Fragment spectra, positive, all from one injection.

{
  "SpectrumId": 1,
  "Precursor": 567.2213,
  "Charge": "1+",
  "ms2": {"81.0704": [5, "C6H9+"],"89.0602": [12, "C4H9O2+"],"93.0702": [4, "C7H9+"],"95.0859": [6, "C7H11+"],"107.0858": [5, "C8H11+"],"109.1013": [5, "C8H13+"],"125.0962": 5,"133.0859": 8,"149.0596": [10, "C9H9O2+"],"233.0784": [5, "C11H14NaO4+"],"347.1097": [20, "C16H20NaO7+"],"348.1133": 4,"445.1826": [11, "C22H30NaO8+ loss of C7H6O2"],"567.2196": [100, "precursor"]}
}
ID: Ion C29H36NaO10+, likely [M+Na]+ of C29H36O10; structure open. Class: Benzene and substituted derivatives. Another ion of the same compound would help confirm this. Observed at 5.4 min.

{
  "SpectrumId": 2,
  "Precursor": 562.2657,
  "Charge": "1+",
  "ms2": {"89.0601": [8, "C4H9O2+"],"95.0859": [5, "C7H11+"],"105.0337": [38, "C7H5O+"],"107.0858": [4, "C8H11+"],"109.1014": 3,"125.0960": 5,"127.0754": [6, "C7H11O2+"],"133.0859": 5,"149.0596": [84, "C9H9O2+"],"150.0630": 8,"163.0752": [100, "C10H11O2+"],"164.0786": 13,"193.0857": [15, "C11H13O3+"],"365.1591": [9, "C19H25O7+ loss of C10H15NO3"]}
}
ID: Ion C29H40NO10+, likely [M+NH4]+ of C29H36O10; structure open. Class: Benzene and substituted derivatives. Observed at 5.4 min.

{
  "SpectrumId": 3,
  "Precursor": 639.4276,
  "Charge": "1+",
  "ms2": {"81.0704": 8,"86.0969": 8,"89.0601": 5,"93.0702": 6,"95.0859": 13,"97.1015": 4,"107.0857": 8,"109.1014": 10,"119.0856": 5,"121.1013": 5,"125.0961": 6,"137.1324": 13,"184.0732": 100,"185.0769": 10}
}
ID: By mass alone: 137.1324 C10H17+, 109.1014 C8H13+, 107.0857 C8H11+, 95.0859 C7H11+, 93.0702 C7H9+, 89.0601 C4H9O2+, 86.0969 C5H12N+, 81.0704 C6H9+. Observed at 5.4 min.

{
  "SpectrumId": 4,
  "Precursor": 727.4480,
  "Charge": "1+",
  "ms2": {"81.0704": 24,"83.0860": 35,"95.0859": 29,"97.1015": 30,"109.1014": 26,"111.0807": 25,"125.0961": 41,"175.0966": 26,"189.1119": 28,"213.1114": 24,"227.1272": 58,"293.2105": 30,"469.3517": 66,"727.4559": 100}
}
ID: By mass alone: 111.0807 C7H11O+, 109.1014 C8H13+, 97.1015 C7H13+, 95.0859 C7H11+, 83.0860 C6H11+, 81.0704 C6H9+. Ranked ion formulas (unconfirmed): C35H67O15+, score 0.44. Observed at 5.4 min.

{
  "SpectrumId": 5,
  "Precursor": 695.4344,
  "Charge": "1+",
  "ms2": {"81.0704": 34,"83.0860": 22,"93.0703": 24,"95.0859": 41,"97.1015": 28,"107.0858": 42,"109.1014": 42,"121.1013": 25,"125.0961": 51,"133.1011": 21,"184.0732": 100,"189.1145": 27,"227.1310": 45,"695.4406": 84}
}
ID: By mass alone: 109.1014 C8H13+, 107.0858 C8H11+, 97.1015 C7H13+, 95.0859 C7H11+, 93.0703 C7H9+, 83.0860 C6H11+, 81.0704 C6H9+. Observed at 5.4 min.

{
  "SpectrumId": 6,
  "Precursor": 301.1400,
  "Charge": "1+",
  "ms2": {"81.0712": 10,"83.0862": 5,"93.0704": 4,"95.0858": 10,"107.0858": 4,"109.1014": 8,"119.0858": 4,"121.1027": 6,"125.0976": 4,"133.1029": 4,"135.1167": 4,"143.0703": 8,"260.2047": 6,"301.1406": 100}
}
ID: Ion C16H22NaO4+, likely [M+Na]+ of C16H22O4; structure open. Observed at 5.4 min.

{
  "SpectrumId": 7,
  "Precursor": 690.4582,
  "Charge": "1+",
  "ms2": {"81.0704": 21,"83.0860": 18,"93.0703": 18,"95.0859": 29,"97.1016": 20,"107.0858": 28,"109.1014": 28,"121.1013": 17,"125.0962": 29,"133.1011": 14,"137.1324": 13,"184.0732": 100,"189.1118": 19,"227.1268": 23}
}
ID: By mass alone: 137.1324 C10H17+, 109.1014 C8H13+, 107.0858 C8H11+, 97.1016 C7H13+, 95.0859 C7H11+, 93.0703 C7H9+, 83.0860 C6H11+, 81.0704 C6H9+. Ranked ion formulas (unconfirmed): C39H64NO9+, score 0.29. Observed at 5.4 min.

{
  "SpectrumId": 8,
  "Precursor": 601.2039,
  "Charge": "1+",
  "ms2": {"89.0601": [16, "C4H9O2+"],"95.0859": [3, "C7H11+"],"107.0858": [3, "C8H11+"],"125.0961": 5,"133.0858": 11,"177.1122": [5, "C8H17O4+"],"227.1272": [5, "C12H19O4+"],"233.0780": [37, "C11H14NaO4+"],"234.0816": 5,"381.0937": [19, "C19H18NaO7+"],"382.0971": 4,"479.1669": [11, "C25H28NaO8+ loss of C7H6O2"],"480.1695": 4,"601.2036": [100, "precursor"]}
}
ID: Ion C32H34NaO10+, likely [M+Na]+ of C32H34O10; structure open. Another ion of the same compound would help confirm this. Observed at 5.4 min.

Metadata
Listed for the study as a whole: Homo sapiens, environmental samples
MS platform: Orbitrap (Q-Exactive)
Study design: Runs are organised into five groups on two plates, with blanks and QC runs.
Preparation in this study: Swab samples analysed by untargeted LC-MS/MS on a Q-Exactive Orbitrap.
Sample metadata: material: swab
Repository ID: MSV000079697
